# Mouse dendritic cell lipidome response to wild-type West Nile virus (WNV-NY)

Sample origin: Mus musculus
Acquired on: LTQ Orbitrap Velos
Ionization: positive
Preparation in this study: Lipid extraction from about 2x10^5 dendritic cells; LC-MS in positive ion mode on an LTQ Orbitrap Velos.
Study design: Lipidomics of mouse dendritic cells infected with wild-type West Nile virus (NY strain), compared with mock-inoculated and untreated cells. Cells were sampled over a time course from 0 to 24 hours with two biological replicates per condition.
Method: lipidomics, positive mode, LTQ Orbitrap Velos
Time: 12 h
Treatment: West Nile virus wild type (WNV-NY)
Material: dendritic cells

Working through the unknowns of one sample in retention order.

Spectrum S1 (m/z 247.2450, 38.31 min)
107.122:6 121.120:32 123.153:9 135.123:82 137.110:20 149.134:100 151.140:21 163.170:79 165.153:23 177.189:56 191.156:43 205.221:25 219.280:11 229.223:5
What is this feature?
Best ion formula, uncertain: C18H31+. This scan alone may not settle the call. Much of the strong signal is not assigned to this ion.

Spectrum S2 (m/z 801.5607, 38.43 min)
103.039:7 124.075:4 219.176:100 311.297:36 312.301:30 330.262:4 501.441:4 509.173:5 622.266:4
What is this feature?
Best ion formula, uncertain: C48H73N4O6+. Another ion of the same compound would help confirm this. Estimated probability 0.72.
Annotated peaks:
  311.297 = C20H39O2+
  219.176 = C15H23O+
  103.039 = C4H7O3+

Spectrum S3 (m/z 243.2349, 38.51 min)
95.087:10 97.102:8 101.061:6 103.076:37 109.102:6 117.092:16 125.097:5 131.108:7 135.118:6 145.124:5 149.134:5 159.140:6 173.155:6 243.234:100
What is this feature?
C15H31O2+; most likely C15H30O2 as [M+H]+. No structure assigned. Likely class: Fatty Acyls. Estimated probability 0.99.
Annotated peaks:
  243.234 = C15H31O2+ (precursor)
  173.155 = C10H21O2+ (loss of C5H10)
  159.140 = C9H19O2+ (loss of C6H12)
  145.124 = C8H17O2+ (loss of C7H14)
  131.108 = C7H15O2+
  125.097 = C8H13O+
  117.092 = C6H13O2+
  109.102 = C8H13+
  103.076 = C5H11O2+
  101.061 = C5H9O2+
  97.102 = C7H13+
  95.087 = C7H11+
Ranked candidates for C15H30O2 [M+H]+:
  Methyl tetradecanoate, CCCCCCCCCCCCCC(=O)OC (0.30)
  other (0.70)

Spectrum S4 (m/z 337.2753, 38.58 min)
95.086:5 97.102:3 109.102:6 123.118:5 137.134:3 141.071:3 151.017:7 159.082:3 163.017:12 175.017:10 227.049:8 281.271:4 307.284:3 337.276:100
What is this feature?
Best ion formula, uncertain: C21H37O3+.

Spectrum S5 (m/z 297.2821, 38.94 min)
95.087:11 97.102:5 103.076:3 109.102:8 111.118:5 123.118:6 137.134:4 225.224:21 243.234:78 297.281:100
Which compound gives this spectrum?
Best ion formula, uncertain: C19H37O2+. Estimated probability 0.81.
Annotated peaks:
  297.281 = C19H37O2+ (precursor)
  243.234 = C15H31O2+ (loss of C4H6)
  225.224 = C15H29O+ (loss of C4H8O)
  137.134 = C10H17+
  123.118 = C9H15+
  111.118 = C8H15+
  109.102 = C8H13+
  103.076 = C5H11O2+
  97.102 = C7H13+
  95.087 = C7H11+
Ranked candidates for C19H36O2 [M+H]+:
  cyclobutyl pentadecanoate, CCCCCCCCCCCCCCC(=O)OC1CCC1 (0.14)
  other (0.86)

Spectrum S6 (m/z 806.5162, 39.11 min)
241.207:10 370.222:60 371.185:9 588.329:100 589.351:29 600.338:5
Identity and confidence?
C48H69N3NaO6+; most likely C48H69N3O6 as [M+Na]+. No structure assigned. This scan alone may not settle the call. Estimated probability 0.75.
Annotated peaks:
  588.329 = C36H43N3NaO3+
Ranked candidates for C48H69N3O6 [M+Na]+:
  Irganox 3114, CC(C)(C)c1cc(Cn2c(=O)n(Cc3cc(C(C)(C)C)c(O)c(C(C)(C)C)c3)c(=O)n(Cc3cc(C(C)(C)C)c(O)c(C(C)(C)C)c3)c2=O)cc(C(C)(C)C)c1O (0.30)
  other (0.70)

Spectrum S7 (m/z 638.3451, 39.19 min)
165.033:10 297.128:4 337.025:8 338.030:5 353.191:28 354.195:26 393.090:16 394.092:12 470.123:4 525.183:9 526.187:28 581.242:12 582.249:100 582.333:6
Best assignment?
Best ion formula, uncertain: C33H54NO7P2+. Another ion of the same compound would help confirm this. Much of the strong signal is not assigned to this ion.

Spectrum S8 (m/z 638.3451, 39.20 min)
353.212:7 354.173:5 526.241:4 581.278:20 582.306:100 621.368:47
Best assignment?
Best ion formula, uncertain: C33H54NO7P2+. Another ion of the same compound would help confirm this.

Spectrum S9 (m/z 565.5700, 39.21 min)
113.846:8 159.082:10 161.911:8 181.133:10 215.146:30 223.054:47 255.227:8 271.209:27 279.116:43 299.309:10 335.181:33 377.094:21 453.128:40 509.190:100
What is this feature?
Best ion formula, uncertain: C36H73N2O2+. Much of the strong signal is not assigned to this ion.

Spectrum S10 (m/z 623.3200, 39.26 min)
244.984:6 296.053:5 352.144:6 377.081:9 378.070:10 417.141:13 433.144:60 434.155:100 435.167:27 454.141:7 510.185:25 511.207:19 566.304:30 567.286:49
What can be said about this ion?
Best ion formula, uncertain: C33H51O7P2+. The selected precursor is its M+2 isotope peak.

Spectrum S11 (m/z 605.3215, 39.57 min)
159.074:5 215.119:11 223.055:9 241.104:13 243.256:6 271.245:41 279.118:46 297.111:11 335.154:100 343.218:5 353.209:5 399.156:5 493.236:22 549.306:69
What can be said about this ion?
Ion formula C33H51O6P2+; adduct and structure open. This scan alone may not settle the call.

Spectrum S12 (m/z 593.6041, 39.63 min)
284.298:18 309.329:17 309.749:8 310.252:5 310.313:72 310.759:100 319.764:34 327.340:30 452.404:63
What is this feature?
Best ion formula, uncertain: C38H77N2O2+. Much of the strong signal is not assigned to this ion.

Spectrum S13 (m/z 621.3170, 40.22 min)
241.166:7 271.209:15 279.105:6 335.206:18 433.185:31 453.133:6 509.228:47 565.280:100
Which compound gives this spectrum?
Ion formula C33H51O7P2+; adduct and structure open. This scan alone may not settle the call.

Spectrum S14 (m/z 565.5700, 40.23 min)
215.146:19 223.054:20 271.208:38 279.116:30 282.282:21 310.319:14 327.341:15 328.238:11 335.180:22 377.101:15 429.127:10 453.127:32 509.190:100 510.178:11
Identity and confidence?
Best ion formula, uncertain: C36H73N2O2+.

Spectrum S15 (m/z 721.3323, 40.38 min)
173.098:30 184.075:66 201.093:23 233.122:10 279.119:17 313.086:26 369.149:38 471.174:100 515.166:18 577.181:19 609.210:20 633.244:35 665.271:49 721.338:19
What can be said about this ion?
Neutral losses: C4H8 to 665.271. Tentative formulas, best first: C33H53O17+ (score 0.42, explains 94%). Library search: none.

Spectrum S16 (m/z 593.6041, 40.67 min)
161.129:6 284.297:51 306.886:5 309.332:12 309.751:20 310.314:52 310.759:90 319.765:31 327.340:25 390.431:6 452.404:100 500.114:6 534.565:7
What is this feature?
Best ion formula, uncertain: C38H77N2O2+. Much of the strong signal is not assigned to this ion.

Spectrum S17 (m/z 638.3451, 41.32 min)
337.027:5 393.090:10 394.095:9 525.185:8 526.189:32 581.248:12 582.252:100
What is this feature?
Best ion formula, uncertain: C33H54NO7P2+. Another ion of the same compound would help confirm this. Much of the strong signal is not assigned to this ion.

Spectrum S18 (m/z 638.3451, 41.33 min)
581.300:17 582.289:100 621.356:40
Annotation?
Best ion formula, uncertain: C33H54NO7P2+. Another ion of the same compound would help confirm this.

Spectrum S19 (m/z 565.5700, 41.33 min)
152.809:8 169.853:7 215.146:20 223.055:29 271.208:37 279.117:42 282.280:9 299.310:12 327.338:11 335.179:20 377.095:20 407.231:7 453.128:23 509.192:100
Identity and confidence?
Best ion formula, uncertain: C36H73N2O2+.

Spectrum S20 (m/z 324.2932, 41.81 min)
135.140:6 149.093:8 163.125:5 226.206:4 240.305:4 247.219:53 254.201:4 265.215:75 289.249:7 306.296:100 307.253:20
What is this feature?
Ion formula C20H38NO2+; adduct and structure open. This scan alone may not settle the call. Much of the strong signal is not assigned to this ion.

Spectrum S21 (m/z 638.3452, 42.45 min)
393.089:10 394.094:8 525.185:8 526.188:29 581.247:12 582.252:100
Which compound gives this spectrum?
Best ion formula, uncertain: C33H54NO7P2+. Another ion of the same compound would help confirm this. Much of the strong signal is not assigned to this ion.

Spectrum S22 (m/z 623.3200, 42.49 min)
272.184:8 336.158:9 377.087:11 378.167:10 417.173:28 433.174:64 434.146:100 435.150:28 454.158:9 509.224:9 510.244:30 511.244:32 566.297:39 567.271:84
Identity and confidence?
C33H51O7P2+; most likely C33H50O7P2 as [M+H]+. No structure assigned. The selected precursor is its M+2 isotope peak. Estimated probability 0.73.

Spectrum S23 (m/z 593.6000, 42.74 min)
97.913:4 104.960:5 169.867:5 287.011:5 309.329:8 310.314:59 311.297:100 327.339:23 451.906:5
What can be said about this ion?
[M+H]+ of C38H76N2O2; a weak lead is CCCCCCCCCCCCCCCCCC(=O)NCCNC(=O)CCCCCCCCCCCCCCCCC or something close to it. Estimated probability 0.56.
Annotated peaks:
  327.339 = C20H43N2O+
  311.297 = C20H39O2+
  310.314 = C20H40NO+
  309.329 = C20H41N2+
Ranked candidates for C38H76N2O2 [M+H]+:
  CCCCCCCCCCCCCCCCCC(=O)NCCNC(=O)CCCCCCCCCCCCCCCCC (0.56)
  CC(C)CCCCCCCCCCCCCCC(=O)NCCNC(=O)CCCCCCCCCCCCCCC(C)C (0.04)
  other (0.40)

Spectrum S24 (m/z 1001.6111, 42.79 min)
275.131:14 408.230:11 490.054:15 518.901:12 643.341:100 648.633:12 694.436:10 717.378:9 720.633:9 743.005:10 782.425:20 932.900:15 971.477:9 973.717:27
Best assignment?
Best ion formula, uncertain: C52H89O18+. This scan alone may not settle the call. Estimated probability 0.72.
Annotated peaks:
  717.378 = C35H57O15+
  643.341 = C32H51O13+
  275.131 = C16H19O4+
Ranked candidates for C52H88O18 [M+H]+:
  COC1CCC(OC2CC(C3OC(C)(O)C(C)CC3C)OC2C2(C)CCC(C3(C)CCC4(CC(O)C(C)C(C(C)C5OC(O)(CC(=O)O)C(C)C(OC6CCC(OC)C(C)O6)C5OC)O4)O3)O2)OC1C (0.19)
  other (0.81)

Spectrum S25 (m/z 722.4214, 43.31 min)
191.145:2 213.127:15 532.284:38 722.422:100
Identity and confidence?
C42H57N3NaO6+; most likely C42H57N3O6 as [M+Na]+. No structure assigned. Likely class: Benzene and substituted derivatives. Estimated probability 0.89.
Annotated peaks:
  722.422 = C42H57N3NaO6+ (precursor)
  191.145 = C13H19O+
Ranked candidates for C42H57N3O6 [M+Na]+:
  Antioxidant TH-1790, Cc1cc(C(C)(C)C)c(O)c(C)c1Cn1c(=O)n(Cc2c(C)cc(C(C)(C)C)c(O)c2C)c(=O)n(Cc2c(C)cc(C(C)(C)C)c(O)c2C)c1=O (0.30)
  CCc1cc(Cn2c(=O)n(Cc3cc(CC)c(O)c(C(C)(C)C)c3)c(=O)n(Cc3cc(CC)c(O)c(C(C)(C)C)c3)c2=O)cc(C(C)(C)C)c1O (0.04)
  CC(C)c1cc(Cn2c(=O)n(Cc3cc(C(C)C)c(O)c(C(C)C)c3)c(=O)n(Cc3cc(C(C)C)c(O)c(C(C)C)c3)c2=O)cc(C(C)C)c1O (0.04)
  other (0.62)

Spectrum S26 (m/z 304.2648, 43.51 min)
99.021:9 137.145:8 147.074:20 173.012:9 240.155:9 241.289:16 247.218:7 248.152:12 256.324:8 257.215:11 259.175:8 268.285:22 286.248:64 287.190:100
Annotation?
Ion formula C18H35NNaO+; adduct and structure open. Another ion of the same compound would help confirm this.

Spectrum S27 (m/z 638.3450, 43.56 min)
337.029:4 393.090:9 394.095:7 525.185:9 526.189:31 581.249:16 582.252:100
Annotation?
Best ion formula, uncertain: C33H54NO7P2+. Another ion of the same compound would help confirm this. Much of the strong signal is not assigned to this ion.

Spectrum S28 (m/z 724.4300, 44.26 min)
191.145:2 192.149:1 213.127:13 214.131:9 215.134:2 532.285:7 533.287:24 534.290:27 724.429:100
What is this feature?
Formula: undetermined. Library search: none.

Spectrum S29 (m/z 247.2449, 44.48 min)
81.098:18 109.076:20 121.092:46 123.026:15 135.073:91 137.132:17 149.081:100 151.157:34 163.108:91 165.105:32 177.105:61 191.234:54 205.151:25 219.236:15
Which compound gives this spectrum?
Ion formula C18H31+; adduct and structure open. This scan alone may not settle the call. Much of the strong signal is not assigned to this ion.
